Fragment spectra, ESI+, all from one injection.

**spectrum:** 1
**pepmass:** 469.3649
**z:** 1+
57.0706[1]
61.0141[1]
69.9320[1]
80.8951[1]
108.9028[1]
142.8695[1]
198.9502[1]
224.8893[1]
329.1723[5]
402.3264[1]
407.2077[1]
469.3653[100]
Best ion formula, uncertain: C29H50NaO3+. This scan alone may not settle the call. tR 629 s.

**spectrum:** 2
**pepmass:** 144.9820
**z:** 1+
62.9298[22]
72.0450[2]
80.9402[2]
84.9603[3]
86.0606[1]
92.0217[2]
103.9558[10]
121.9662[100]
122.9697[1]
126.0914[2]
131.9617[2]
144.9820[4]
Reads as inorganic or metal-containing ion. tR 650 s.

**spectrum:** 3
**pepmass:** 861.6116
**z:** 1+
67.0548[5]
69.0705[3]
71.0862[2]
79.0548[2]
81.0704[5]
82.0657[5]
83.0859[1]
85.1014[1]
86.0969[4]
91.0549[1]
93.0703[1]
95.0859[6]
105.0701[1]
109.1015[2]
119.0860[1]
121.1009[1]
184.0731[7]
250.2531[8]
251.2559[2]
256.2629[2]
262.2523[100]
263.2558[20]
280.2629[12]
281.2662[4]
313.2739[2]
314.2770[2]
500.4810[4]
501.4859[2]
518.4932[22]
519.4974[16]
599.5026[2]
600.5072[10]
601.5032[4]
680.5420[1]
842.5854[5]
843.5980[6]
The ion is C46H86NO13+. The selected precursor is its M+1 isotope peak. tR 670 s.

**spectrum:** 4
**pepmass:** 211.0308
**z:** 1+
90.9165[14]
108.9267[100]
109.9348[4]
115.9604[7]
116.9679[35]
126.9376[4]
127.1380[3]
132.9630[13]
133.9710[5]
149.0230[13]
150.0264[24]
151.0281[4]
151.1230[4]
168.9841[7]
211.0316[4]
Reads as inorganic or metal-containing ion. tR 681 s.

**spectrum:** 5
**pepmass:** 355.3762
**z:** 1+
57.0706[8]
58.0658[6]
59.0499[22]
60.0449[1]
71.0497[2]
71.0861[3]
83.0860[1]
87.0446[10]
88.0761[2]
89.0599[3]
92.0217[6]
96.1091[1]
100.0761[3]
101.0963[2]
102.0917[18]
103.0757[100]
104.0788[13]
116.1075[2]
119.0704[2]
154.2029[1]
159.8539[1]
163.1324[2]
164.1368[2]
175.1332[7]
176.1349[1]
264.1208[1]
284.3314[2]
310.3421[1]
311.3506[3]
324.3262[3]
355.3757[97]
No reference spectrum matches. Formula: undetermined. By mass alone: 103.0757 C5H11O2+, 102.0917 C5H12NO+, 87.0446 C4H7O2+, 58.0658 C3H8N+. tR 699 s.

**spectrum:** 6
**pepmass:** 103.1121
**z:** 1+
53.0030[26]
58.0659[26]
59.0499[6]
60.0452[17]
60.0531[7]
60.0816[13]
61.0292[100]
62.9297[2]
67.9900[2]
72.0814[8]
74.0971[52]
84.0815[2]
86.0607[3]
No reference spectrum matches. Formula: undetermined. By mass alone: 74.0971 C4H12N+, 72.0814 C4H10N+. tR 701 s.

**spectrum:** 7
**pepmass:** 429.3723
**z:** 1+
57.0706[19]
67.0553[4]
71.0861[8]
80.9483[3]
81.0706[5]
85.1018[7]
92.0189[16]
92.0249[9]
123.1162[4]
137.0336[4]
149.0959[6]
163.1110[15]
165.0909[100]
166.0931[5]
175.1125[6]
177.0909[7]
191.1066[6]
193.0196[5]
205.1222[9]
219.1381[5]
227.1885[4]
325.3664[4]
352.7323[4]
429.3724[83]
Best ion formula, uncertain: C29H49O2+. Likely class: Prenol lipids. tR 707 s.
Possible structures (probability): Cc1c(C)c2c(c(C)c1O)CCC(C)(C=CCC(C)CCCC(C)CCCC(C)C)O2 as [M+H]+, p=20%; 13-hydroxy-alpha-tocopherol, Cc1c(C)c2c(c(C)c1O)CCC(C)(CCCC(C)CCCC(C)CCCC(C)CO)O2 as [M+H-H2O]+, p=4%; Cc1c(C)c2c(c(C)c1O)CCC(C)(CCCC(C)CCCC(C)CCCC(C)(C)O)O2 as [M+H-H2O]+, p=3%; Cc1c(C)c2c(c(C)c1O)CCC(C)(CCCC(C)CCCC(C)CCC1CC1C)O2 as [M+H]+, p=3%; not listed, p=70%
Peak assignments: m/z 429.3724 C29H49O2+ precursor; m/z 219.1381 C14H19O2+; m/z 205.1222 C13H17O2+; m/z 191.1066 C12H15O2+; m/z 177.0909 C11H13O2+; m/z 175.1125 C12H15O+; m/z 165.0909 C10H13O2+; m/z 149.0959 C10H13O+; m/z 123.1162 C9H15+; m/z 85.1018 C6H13+; m/z 81.0706 C6H9+; m/z 71.0861 C5H11+; m/z 57.0706 C4H9+

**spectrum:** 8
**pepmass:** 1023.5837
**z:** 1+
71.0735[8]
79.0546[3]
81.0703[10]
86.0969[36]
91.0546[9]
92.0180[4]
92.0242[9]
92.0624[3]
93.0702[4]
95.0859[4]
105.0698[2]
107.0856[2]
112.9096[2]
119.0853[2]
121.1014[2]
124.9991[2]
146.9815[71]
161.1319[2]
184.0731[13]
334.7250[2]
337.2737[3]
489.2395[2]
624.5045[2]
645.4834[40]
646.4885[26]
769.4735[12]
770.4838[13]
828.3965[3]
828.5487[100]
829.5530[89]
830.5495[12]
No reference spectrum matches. Formula: undetermined. By mass alone: 92.0242 C4H2N3+, 91.0546 C7H7+, 86.0969 C5H12N+, 81.0703 C6H9+. tR 709 s.

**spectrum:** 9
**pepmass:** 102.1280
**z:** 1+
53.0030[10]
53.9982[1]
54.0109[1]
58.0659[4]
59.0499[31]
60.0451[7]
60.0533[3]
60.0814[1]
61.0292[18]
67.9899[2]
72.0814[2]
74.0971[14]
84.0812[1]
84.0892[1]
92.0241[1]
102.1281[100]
Best ion formula, uncertain: C6H16N+. tR 713 s.

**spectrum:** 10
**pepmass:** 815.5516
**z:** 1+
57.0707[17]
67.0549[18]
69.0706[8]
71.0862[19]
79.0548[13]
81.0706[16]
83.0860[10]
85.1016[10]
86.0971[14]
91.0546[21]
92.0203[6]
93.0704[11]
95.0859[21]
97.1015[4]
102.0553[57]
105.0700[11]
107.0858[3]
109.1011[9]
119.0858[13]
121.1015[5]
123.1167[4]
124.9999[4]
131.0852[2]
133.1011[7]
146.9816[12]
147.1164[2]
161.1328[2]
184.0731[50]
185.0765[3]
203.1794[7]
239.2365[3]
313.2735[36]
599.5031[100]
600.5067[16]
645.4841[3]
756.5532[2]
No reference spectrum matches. Formula: undetermined. By mass alone: 133.1011 C10H13+, 119.0858 C9H11+, 109.1011 C8H13+, 105.0700 C8H9+, 102.0553 C4H8NO2+, 95.0859 C7H11+, 93.0704 C7H9+, 91.0546 C7H7+, 86.0971 C5H12N+, 85.1016 C6H13+, 83.0860 C6H11+, 81.0706 C6H9+, 79.0548 C6H7+, 71.0862 C5H11+, 69.0706 C5H9+, 67.0549 C5H7+. Possible markers: 91.0546 (benzyl or tropylium). tR 716 s.

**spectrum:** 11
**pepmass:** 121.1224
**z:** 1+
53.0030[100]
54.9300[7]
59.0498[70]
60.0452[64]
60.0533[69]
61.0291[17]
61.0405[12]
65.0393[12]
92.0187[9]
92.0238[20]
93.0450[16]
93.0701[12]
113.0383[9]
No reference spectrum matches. Formula: undetermined. tR 721 s.

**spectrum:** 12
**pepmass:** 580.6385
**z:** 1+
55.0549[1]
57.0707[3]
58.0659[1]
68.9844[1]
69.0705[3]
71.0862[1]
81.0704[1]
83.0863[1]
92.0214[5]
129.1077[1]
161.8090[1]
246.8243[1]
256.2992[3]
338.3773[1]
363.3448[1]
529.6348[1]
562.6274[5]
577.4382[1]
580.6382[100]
The ion is C39H82NO+. tR 724 s.

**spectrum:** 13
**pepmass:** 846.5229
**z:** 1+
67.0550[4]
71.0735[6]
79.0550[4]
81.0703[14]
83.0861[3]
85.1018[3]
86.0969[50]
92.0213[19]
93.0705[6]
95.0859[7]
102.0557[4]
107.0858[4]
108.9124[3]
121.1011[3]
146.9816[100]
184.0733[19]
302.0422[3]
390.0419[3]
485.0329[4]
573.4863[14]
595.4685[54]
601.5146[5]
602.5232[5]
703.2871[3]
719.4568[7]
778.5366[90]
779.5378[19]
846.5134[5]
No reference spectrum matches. Formula: undetermined. By mass alone: 95.0859 C7H11+, 93.0705 C7H9+, 86.0969 C5H12N+, 81.0703 C6H9+. tR 760 s.

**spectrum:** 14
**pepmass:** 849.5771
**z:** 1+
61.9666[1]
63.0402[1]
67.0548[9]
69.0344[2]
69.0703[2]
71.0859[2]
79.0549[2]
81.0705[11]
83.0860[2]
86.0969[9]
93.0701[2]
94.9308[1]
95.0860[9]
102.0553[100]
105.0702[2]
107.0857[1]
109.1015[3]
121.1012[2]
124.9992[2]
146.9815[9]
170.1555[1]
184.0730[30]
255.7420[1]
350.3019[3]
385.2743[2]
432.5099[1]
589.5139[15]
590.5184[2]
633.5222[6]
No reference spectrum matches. Formula: undetermined. By mass alone: 102.0553 C4H8NO2+, 95.0860 C7H11+, 86.0969 C5H12N+, 81.0705 C6H9+, 67.0548 C5H7+. tR 760 s.

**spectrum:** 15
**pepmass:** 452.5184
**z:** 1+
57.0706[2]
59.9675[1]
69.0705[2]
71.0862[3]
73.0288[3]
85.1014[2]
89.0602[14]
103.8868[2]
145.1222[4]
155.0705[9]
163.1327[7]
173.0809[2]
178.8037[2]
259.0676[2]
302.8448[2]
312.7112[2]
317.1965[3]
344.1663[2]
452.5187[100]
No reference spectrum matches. Formula: undetermined. By mass alone: 155.0705 C8H11O3+, 145.1222 C8H17O2+, 89.0602 C4H9O2+, 85.1014 C6H13+, 73.0288 C3H5O2+, 71.0862 C5H11+, 69.0705 C5H9+. Possible markers: 89.0602 (polyethylene glycol unit). tR 764 s.

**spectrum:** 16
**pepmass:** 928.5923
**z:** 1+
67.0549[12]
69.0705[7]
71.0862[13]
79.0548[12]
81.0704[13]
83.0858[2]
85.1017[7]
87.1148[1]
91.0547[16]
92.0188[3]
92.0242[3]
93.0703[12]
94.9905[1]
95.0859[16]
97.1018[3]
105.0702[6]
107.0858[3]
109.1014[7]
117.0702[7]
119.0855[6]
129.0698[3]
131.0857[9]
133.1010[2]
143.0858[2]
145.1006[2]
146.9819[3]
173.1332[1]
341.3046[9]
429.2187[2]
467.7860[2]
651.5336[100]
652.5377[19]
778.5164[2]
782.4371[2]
Likely the lipid PI 40:6 (C49H83O13P, [M+NH4]+). tR 766 s.
Peak assignments: m/z 651.5336 C36H76O7P+; m/z 131.0857 C10H11+; m/z 119.0855 C9H11+; m/z 117.0702 C9H9+; m/z 109.1014 C8H13+; m/z 105.0702 C8H9+; m/z 95.0859 C7H11+; m/z 93.0703 C7H9+; m/z 91.0547 C7H7+; m/z 85.1017 C6H13+; m/z 81.0704 C6H9+; m/z 79.0548 C6H7+; m/z 71.0862 C5H11+; m/z 69.0705 C5H9+; m/z 67.0549 C5H7+

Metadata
Organism: Homo sapiens
Mass spectrometer: Q-Exactive MS
Study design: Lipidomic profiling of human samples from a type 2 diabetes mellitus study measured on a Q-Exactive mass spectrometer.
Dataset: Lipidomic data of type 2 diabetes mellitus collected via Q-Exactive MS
